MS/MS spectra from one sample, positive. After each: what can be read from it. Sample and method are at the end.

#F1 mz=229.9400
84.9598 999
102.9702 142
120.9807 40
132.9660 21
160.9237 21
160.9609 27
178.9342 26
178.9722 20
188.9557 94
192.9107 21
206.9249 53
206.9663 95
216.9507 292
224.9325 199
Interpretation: Reads as inorganic or metal-containing ion. Elutes at 0.3 min.

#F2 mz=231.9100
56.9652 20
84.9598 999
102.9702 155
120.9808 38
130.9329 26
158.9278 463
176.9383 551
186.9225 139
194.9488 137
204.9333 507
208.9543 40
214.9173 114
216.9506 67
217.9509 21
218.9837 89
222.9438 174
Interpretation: Reads as inorganic or metal-containing ion. Elutes at 0.3 min.

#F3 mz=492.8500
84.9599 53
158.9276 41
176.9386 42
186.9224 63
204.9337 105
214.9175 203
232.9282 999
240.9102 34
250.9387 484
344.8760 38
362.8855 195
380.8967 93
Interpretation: Reads as inorganic or metal-containing ion. Elutes at 0.3 min.

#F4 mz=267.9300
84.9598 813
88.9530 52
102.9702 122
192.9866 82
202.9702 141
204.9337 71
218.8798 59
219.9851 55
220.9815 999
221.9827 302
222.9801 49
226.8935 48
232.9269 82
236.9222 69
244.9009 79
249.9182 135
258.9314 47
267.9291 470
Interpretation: Reads as inorganic or metal-containing ion. Elutes at 0.3 min.

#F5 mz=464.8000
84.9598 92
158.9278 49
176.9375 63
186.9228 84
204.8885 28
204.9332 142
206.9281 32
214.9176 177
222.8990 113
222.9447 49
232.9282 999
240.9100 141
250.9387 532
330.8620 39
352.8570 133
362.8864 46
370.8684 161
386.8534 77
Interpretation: Reads as inorganic or metal-containing ion. Elutes at 0.3 min.

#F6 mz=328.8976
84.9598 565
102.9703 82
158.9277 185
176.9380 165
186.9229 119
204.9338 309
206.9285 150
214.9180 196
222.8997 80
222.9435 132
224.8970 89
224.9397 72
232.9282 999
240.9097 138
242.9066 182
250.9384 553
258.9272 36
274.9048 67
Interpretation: Reads as inorganic or metal-containing ion. Elutes at 0.3 min.

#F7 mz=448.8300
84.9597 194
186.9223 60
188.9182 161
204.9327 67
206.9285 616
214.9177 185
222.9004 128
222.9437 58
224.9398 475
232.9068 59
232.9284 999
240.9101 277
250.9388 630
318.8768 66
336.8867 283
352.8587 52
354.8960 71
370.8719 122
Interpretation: Reads as inorganic or metal-containing ion. Elutes at 0.3 min.

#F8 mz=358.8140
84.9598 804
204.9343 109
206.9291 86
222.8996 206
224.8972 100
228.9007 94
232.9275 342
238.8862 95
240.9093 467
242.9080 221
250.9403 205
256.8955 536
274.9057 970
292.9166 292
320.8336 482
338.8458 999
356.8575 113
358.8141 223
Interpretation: Reads as inorganic or metal-containing ion. Elutes at 0.3 min.

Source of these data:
Source given for the study: C57BL/6N
Acquired on: Q Exactive
Material: drinking water
Latitude and longitude as deposited: 42.06 N, 87.67 W
Extract: methanol-water (1:1)
Method: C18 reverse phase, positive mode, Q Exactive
Time: necropsy
Dataset: ONR Primary - Stool
Keywords: sleep, GNPS, ONR, Stool, Metabolomics
Repository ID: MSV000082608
